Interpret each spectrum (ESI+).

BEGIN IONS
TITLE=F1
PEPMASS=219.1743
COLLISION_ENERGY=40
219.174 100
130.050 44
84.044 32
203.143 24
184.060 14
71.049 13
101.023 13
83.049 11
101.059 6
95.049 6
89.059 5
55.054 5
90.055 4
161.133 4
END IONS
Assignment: The ion is C15H23O+. A better scan would help confirm this. The spectrum may be mixed. Elutes at 351 s.

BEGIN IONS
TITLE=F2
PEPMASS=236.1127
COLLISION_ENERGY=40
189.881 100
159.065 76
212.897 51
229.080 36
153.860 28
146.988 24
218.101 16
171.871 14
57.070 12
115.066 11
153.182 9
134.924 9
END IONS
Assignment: The ion is C9H18NO6+. Much of the strong signal is not assigned to this ion. Elutes at 351 s.

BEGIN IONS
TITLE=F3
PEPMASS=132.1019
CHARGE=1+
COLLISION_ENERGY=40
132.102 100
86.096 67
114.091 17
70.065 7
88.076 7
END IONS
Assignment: Likely formula C6H13NO2 ([M+H]+, ion C6H14NO2+). Likely class: Carboxylic acids and derivatives. Estimated probability 0.78. Elutes at 347 s.
Peaks:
m/z 70.065 C4H8N+
m/z 86.096 C5H12N+
m/z 88.076 C4H10NO+
m/z 114.091 C6H12NO+
m/z 132.102 C6H14NO2+ precursor
Structure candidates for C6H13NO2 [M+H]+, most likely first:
Isoleucine, CCC(C)C(N)C(=O)O (0.11)
other (0.89)

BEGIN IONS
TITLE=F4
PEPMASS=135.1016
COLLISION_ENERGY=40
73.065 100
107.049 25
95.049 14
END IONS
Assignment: Likely formula C6H14O3 ([M+H]+, ion C6H15O3+). Likely class: Organooxygen compounds. Estimated probability 0.78. Elutes at 346 s.
Peaks:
m/z 73.065 C4H9O+
Structure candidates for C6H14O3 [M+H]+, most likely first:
2-(2-Ethoxyethoxy)ethanol, CCOCCOCCO (0.34)
1-methoxy-2-(methoxymethoxy)propane, COCOC(C)COC (0.04)
other (0.62)

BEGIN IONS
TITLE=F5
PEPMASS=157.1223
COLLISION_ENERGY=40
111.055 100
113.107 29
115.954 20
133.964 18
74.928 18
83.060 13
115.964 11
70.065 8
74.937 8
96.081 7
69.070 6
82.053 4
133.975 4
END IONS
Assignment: The ion is C9H17O2+. A better scan would help confirm this. Much of the strong signal is not assigned to this ion. The spectrum may be mixed. Elutes at 346 s.

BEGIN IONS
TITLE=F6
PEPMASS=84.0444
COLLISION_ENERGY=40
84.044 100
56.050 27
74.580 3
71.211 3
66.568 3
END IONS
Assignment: The ion is C4H6NO+. A better scan would help confirm this. Estimated probability 0.95. Elutes at 350 s.
Peaks:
m/z 56.050 C3H6N+
m/z 84.044 C4H6NO+ precursor
Structure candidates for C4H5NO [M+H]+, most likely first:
3-methylideneazetidin-2-one, C=C1CNC1=O (0.07)
3-ethenylaziridin-2-one, C=CC1NC1=O (0.03)
other (0.90)

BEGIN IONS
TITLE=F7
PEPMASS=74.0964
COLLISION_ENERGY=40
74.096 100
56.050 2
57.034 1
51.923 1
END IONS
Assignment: The ion is C4H12N+. A better scan would help confirm this. Elutes at 346 s.

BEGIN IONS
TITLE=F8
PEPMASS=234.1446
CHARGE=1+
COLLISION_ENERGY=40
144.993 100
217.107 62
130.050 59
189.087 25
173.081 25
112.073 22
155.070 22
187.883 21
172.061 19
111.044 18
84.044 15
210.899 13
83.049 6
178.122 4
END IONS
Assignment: Tentative composition C9H20N3O4+. The spectrum may be mixed. Elutes at 347 s.

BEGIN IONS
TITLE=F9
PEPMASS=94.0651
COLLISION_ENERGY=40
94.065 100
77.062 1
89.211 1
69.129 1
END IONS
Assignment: Tentative composition C6H8N+. This ion alone may not settle the call. Elutes at 347 s.

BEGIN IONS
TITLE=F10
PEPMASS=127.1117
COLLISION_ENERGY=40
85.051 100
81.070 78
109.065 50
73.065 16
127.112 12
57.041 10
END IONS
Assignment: The ion is C8H15O+. May be an in-source fragment. The spectrum may be mixed. Elutes at 353 s.

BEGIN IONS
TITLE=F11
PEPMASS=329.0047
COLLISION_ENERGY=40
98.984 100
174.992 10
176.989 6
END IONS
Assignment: Ranked ion formulas (unconfirmed): C6H11N4O8P2+ 0.12. Elutes at 348 s.

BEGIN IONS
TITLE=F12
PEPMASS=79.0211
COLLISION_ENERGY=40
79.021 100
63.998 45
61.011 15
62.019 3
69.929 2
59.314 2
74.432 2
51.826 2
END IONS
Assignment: Likely Dimethyl sulfoxide, C[S+](C)[O-] or a close isomer (C2H6OS, [M+H]+). Estimated probability 0.87. Elutes at 350 s.
Peaks:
m/z 61.011 C2H5S+
m/z 79.021 C2H7OS+ precursor
Structure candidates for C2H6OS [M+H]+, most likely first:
Dimethyl sulfoxide, C[S+](C)[O-] (0.45)
other (0.55)

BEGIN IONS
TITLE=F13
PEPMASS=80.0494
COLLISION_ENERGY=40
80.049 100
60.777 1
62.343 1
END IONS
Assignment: The ion is C5H6N+. A better scan would help confirm this. Elutes at 344 s.

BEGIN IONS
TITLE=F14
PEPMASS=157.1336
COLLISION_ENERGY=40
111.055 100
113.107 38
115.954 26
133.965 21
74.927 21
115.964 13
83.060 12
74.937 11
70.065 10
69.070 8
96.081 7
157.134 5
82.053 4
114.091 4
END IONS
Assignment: The ion is C8H17N2O+. A better scan would help confirm this. Much of the strong signal is not assigned to this ion. The spectrum may be mixed. Elutes at 345 s.

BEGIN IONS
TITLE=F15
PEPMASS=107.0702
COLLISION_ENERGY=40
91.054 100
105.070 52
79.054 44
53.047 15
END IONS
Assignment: Likely formula C4H10O3 ([M+H]+, ion C4H11O3+). Much of the strong signal is not assigned to this ion. Elutes at 354 s.

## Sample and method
Instrument: Thermo Q Exactive HF-X Orbitrap
Study design: Untargeted metabolomics of mouse cortex and hippocampus compares normal daily sleep, rebound sleep after gentle sleep deprivation, and sickness sleep after LPS injection. All samples were collected at the same time of day to remove circadian effects.
Method: data-dependent MS/MS, positive mode
Run type: pooled QC
Run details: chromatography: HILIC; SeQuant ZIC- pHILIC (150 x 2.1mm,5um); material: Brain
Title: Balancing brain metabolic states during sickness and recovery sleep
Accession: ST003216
